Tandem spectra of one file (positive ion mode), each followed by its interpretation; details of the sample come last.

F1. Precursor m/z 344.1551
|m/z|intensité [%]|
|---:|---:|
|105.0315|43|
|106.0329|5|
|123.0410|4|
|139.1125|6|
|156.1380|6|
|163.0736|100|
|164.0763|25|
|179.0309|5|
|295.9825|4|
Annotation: [M+H]+ of C20H22O5; a weak lead is Di(propylene glycol) dibenzoate, CC(COCC(C)OC(=O)c1ccccc1)OC(=O)c1ccccc1 or something close to it. What was isolated is the M+1 isotope of that ion. Estimated probability 0.61. RT = 1.7 min

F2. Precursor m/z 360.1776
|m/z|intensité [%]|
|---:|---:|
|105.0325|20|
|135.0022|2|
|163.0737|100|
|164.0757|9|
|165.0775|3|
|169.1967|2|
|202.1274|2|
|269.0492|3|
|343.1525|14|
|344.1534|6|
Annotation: Likely Di(propylene glycol) dibenzoate, CC(COCC(C)OC(=O)c1ccccc1)OC(=O)c1ccccc1 or a close isomer (C20H22O5, [M+NH4]+). Class: Benzene and substituted derivatives. Estimated probability 0.79. RT = 1.7 min.
Peak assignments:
- 105.0325 = C7H5O+
- 163.0737 = C10H11O2+
- 343.1525 = C20H23O5+ (NH3 lost)
Chance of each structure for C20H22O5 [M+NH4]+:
- Di(propylene glycol) dibenzoate, CC(COCC(C)OC(=O)c1ccccc1)OC(=O)c1ccccc1 0.30
- 2-(2-benzoyloxypropoxy)propyl benzoate, CC(COC(=O)c1ccccc1)OCC(C)OC(=O)c1ccccc1 0.14
- 2-(1-benzoyloxypropan-2-yloxy)propyl benzoate, CC(COC(=O)c1ccccc1)OC(C)COC(=O)c1ccccc1 0.06
- 3-(3-benzoyloxypropoxy)propyl benzoate, O=C(OCCCOCCCOC(=O)c1ccccc1)c1ccccc1 0.04
- something else 0.46

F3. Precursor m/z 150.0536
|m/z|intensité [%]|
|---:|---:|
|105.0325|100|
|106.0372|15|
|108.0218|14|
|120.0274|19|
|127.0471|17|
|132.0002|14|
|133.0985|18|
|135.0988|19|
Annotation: Best ion formula, uncertain: C8H8NO2+. This scan alone may not settle the call. Estimated probability 0.88. RT = 1.1 min.
Peak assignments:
- 105.0325 = C7H5O+ (CH3NO lost)

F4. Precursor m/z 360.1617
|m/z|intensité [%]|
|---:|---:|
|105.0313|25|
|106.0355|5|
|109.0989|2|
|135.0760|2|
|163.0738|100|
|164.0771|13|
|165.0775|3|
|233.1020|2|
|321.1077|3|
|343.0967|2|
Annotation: Best ion formula, uncertain: C16H26NO8+. This scan alone may not settle the call. Estimated probability 0.70. RT = 0.9 min.
Peak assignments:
- 105.0313 = C7H5O+
- 163.0738 = C10H11O2+

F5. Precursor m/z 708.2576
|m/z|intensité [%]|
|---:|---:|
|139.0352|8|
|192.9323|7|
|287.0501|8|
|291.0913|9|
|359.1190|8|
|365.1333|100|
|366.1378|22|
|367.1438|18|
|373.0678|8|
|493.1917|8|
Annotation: [M+H]+ of C26H45NO21; a weak lead is Glycan LNT, CC(=O)NC1C(OC2C(O)C(CO)OC(OC3C(CO)OC(O)C(O)C3O)C2O)OC(CO)C(O)C1OC1OC(CO)C(O)C(O)C1O or something close to it. Estimated probability 0.55. RT = 2.1 min.
Peak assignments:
- 291.0913 = C8H19O11+
- 365.1333 = C22H21O5+
- 373.0678 = C22H13O6+
- 493.1917 = C21H33O13+
Chance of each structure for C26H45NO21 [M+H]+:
- Glycan LNT, CC(=O)NC1C(OC2C(O)C(CO)OC(OC3C(CO)OC(O)C(O)C3O)C2O)OC(CO)C(O)C1OC1OC(CO)C(O)C(O)C1O 0.34
- Glycan LNnT, CC(=O)NC1C(OC2C(O)C(CO)OC(OC3C(CO)OC(O)C(O)C3O)C2O)OC(CO)C(OC2OC(CO)C(O)C(O)C2O)C1O 0.04
- beta-Glcp-(1->6)-GlcpNAc-(1->3)-Galp-(1->4)-Glcp, CC(=O)NC1C(OC2C(O)C(CO)OC(OC3C(CO)OC(O)C(O)C3O)C2O)OC(COC2OC(CO)C(O)C(O)C2O)C(O)C1O 0.03
- something else 0.59

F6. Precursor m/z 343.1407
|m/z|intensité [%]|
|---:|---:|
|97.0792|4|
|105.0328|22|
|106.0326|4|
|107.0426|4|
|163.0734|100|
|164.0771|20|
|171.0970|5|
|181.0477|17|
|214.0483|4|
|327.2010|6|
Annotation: Best ion formula, uncertain: C16H23O8+. This ion alone may not settle the call. Estimated probability 0.53. RT = 2.3 min.
Peak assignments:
- 105.0328 = C7H5O+
- 163.0734 = C10H11O2+
- 181.0477 = C9H9O4+

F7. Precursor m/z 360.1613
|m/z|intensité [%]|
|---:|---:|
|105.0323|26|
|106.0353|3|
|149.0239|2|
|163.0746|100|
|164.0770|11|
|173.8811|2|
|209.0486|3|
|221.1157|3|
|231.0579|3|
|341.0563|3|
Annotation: C16H26NO8+; most likely C16H22O8 as [M+NH4]+. No structure assigned. This scan alone may not settle the call. Estimated probability 0.70. RT = 1.6 min.
Peak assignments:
- 105.0323 = C7H5O+
- 163.0746 = C10H11O2+

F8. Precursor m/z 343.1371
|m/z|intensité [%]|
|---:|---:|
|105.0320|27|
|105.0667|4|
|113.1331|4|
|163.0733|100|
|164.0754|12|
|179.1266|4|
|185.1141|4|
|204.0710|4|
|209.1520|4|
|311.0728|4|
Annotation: Best ion formula, uncertain: C16H23O8+. This ion alone may not settle the call. Estimated probability 0.55. RT = 0.8 min.
Peak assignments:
- 105.0320 = C7H5O+
- 163.0733 = C10H11O2+
- 185.1141 = C10H17O3+

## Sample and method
Organism: Homo sapiens
Mass spectrometer: maXis
Sample metadata: material: skin swab
Project: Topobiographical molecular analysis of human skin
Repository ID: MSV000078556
